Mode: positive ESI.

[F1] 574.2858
159.065  100 [C7H11O4+]
216.123  97 [C10H18NO4+]
360.166  81 [C16H26NO8+]
574.287  51 [C27H44NO12+ precursor]
123.117  40 [C9H15+]
99.044  26 [C5H7O2+]
81.070  16 [C6H9+]
115.039  16 [C5H7O3+]
84.081  15 [C5H10N+]
102.092  12 [C5H12NO+]
86.097  6 [C5H12N+]
145.050  5 [C6H9O4+]
242.139  5 [C12H20NO4+]
320.134  4 [C13H22NO8+]
Interpretation: Ion formula probably C27H44NO12+. Confidence 0.78. Elutes at 174 s.

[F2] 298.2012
167.143  100 [C11H19O+]
109.101  36 [C8H13+]
298.198  35
115.039  12 [C5H7O3+]
86.096  10 [C5H12N+]
149.133  9 [C11H17+]
132.066  8 [C5H10NO3+]
100.040  6 [C4H6NO2+]
99.081  6 [C6H11O+]
Interpretation: Ion formula probably C16H28NO4+. Confidence 0.85. Elutes at 190 s.

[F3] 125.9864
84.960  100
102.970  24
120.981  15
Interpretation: Probably not a sample metabolite as such: calcium adduct ion, CaC3H4NO2+. Confidence 0.65. Elutes at 160 s.

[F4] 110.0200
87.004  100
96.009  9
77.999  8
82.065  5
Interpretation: Probably not a sample metabolite as such: magnesium adduct ion, MgC2H4N3O+. Confidence 0.92. Elutes at 209 s.

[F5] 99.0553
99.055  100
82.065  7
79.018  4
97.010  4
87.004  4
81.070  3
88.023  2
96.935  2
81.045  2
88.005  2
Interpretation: Likely formula C4H6N2O ([M+H]+, ion C4H7N2O+). Elutes at 174 s.

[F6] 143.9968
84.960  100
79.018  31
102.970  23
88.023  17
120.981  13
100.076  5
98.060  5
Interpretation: Probably not a sample metabolite as such: calcium adduct ion, CaC3H6NO3+. Confidence 0.58. Elutes at 184 s.

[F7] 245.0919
245.093  100 [C13H13N2O3+ precursor]
120.081  9 [C8H10N+]
227.118  8
199.086  8 [C12H11N2O+]
80.050  7 [C5H6N+]
188.107  6
173.058  5
187.087  5 [C11H11N2O+]
86.097  4
230.080  3
135.055  3 [C7H7N2O+]
100.039  3 [C4H6NO2+]
158.097  3 [C11H12N+]
130.065  2 [C9H8N+]
217.134  2
174.091  2 [C11H12NO+]
91.054  2 [C7H7+]
227.081  1 [C13H11N2O2+]
Interpretation: Ion formula probably C13H13N2O3+. Confidence 0.81. Elutes at 172 s.

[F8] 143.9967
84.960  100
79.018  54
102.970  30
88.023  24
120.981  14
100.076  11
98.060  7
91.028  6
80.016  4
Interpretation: Probably not a sample metabolite as such: calcium adduct ion, CaC3H6NO3+. Confidence 0.58. Elutes at 215 s.

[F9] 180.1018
180.102  100 [C10H14NO2+ precursor]
152.071  79 [C8H10NO2+]
137.047  23 [C7H7NO2+•]
165.079  21 [C9H11NO2+•]
138.128  7
116.002  6
97.992  6
120.045  4 [C7H6NO+]
Interpretation: [M+H]+ of C10H13NO2; best candidate, uncertain: ethyl 4-(methylamino)benzoate, CCOC(=O)c1ccc(NC)cc1. Likely class: Benzene and substituted derivatives. Confidence 0.53. Elutes at 220 s.
Ranked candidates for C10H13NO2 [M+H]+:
ethyl 4-(methylamino)benzoate, CCOC(=O)c1ccc(NC)cc1: 53%
not listed: 47%

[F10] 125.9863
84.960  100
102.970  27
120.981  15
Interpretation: Probably not a sample metabolite as such: calcium adduct ion, CaC3H4NO2+. Confidence 0.65. Elutes at 201 s.

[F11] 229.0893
229.089  100 [C11H17O3S+ precursor]
211.079  100 [C11H15O2S+]
165.091  44 [C10H13O2+]
163.076  35 [C10H11O2+]
177.091  32 [C11H13O2+]
169.032  31 [C8H9O2S+]
151.087  28
137.060  15 [C8H9O2+]
212.107  14
193.068  12 [C11H13OS+]
149.097  12 [C10H13O+]
105.070  11 [C8H9+]
151.039  11 [C8H7O3+]
184.113  10
135.081  10 [C9H11O+]
91.054  8 [C7H7+]
170.097  7
105.034  6 [C7H5O+]
Interpretation: Ion formula probably C11H17O3S+. Confidence 0.80. Elutes at 198 s.

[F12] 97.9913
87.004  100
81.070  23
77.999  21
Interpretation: Probably not a sample metabolite as such: magnesium adduct ion, MgC2H4NS+. A better scan would help confirm this. Confidence 0.89. Elutes at 222 s.

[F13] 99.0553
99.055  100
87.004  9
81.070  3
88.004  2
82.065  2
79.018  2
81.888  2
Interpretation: Likely formula C4H6N2O ([M+H]+, ion C4H7N2O+). Elutes at 218 s.

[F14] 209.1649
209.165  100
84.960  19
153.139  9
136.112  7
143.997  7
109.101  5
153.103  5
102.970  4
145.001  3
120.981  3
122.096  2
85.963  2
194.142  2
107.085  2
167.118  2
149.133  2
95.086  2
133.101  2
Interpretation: Ion formula probably C12H21N2O+. Elutes at 187 s.

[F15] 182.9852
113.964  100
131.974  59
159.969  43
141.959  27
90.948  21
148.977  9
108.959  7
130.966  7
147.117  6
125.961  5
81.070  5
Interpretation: Likely inorganic or metal-containing ion. Confidence 0.80. Elutes at 199 s.

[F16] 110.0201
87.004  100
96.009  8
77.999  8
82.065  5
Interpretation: Probably not a sample metabolite as such: magnesium adduct ion, MgC2H4N3O+. A better scan would help confirm this. Confidence 0.90. Elutes at 185 s.

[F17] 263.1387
263.140  100 [C14H19N2O3+ precursor]
235.144  23 [C13H19N2O2+]
221.092  12 [C11H13N2O3+]
245.165  9
105.070  4 [C8H9+]
121.101  3 [C9H13+]
150.092  3 [C9H12NO+]
193.098  2 [C10H13N2O2+]
93.070  2 [C7H9+]
123.117  2 [C9H15+]
245.129  2 [C14H17N2O2+]
167.107  2 [C10H15O2+]
202.108  2
149.097  2 [C10H13O+]
81.070  2 [C6H9+]
131.086  2 [C10H11+]
91.054  1 [C7H7+]
125.060  1 [C7H9O2+]
Interpretation: Tentatively Methohexital, C=CCC1(C(C)C#CCC)C(=O)NC(=O)N(C)C1=O or a related isomer (C14H18N2O3, [M+H]+). Confidence 0.62. Elutes at 165 s.
Ranked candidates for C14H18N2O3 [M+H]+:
Methohexital, C=CCC1(C(C)C#CCC)C(=O)NC(=O)N(C)C1=O: 31%
not listed: 69%

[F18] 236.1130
159.065  100 [C7H11O4+]
178.087  9
Interpretation: [M+NH4]+ of C9H14O6, probably triacetin, CC(=O)OCC(COC(C)=O)OC(C)=O. Confidence 0.90. Elutes at 217 s.
Ranked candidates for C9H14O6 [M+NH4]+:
triacetin, CC(=O)OCC(COC(C)=O)OC(C)=O: 90%
not listed: 10%

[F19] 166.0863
138.055  100 [C7H8NO2+]
166.086  71 [C9H12NO2+ precursor]
94.065  7 [C6H8N+]
Interpretation: [M+H]+ of C9H11NO2; best candidate, uncertain: benzocaine, CCOC(=O)c1ccc(N)cc1. Confidence 0.67. Elutes at 171 s.
Ranked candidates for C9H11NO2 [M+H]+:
benzocaine, CCOC(=O)c1ccc(N)cc1: 67%
Ethyl 3-aminobenzoate, CCOC(=O)c1cccc(N)c1: 10%
not listed: 23%

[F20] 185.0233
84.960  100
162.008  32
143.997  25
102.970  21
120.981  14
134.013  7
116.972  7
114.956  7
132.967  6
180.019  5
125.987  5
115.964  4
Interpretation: Probably not a sample metabolite as such: calcium adduct ion, CaC5H9N2O3+. Confidence 0.93. Elutes at 195 s.

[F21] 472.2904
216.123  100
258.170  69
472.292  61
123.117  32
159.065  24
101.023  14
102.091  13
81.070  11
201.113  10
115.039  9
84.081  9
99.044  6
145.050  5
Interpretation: Formula candidates: C24H42NO8+, score 0.80. Under C24H42NO8+: fragments: 258.170 C13H24NO4+, 216.123 C10H18NO4+, 201.113 C10H17O4+, 159.065 C7H11O4+, 145.050 C6H9O4+, 123.117 C9H15+, 115.039 C5H7O3+, 101.023 C4H5O3+, 99.044 C5H7O2+, 81.070 C6H9+. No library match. Elutes at 201 s.

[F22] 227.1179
227.118  100 [C14H15N2O+ precursor]
149.071  26 [C8H9N2O+]
86.097  5
115.039  4
168.066  3
125.059  3
121.076  3 [C7H9N2+]
90.977  3
210.127  2
91.054  2 [C7H7+]
182.154  1
184.100  1
212.131  1
121.101  1
185.108  1 [C12H13N2+]
210.147  1
Interpretation: Ion formula probably C14H15N2O+. Confidence 0.86. Elutes at 170 s.

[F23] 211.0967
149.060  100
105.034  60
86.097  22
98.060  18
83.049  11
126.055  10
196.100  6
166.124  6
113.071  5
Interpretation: Low-mass fragments fit 83.049 C5H7O+. No confident formula. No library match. Elutes at 164 s.

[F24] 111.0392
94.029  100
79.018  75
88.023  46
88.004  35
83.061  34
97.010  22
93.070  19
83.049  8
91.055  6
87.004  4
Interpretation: No confident formula. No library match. Elutes at 165 s.

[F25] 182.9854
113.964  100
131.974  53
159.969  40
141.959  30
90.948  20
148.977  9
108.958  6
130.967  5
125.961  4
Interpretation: Likely inorganic or metal-containing ion. Confidence 0.80. Elutes at 178 s.

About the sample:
Sample origin: Homo sapiens
Mass spectrometer: Q Exactive
Sample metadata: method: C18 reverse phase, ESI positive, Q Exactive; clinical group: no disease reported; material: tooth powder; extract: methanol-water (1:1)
Project: phase2 1000 teeth
MassIVE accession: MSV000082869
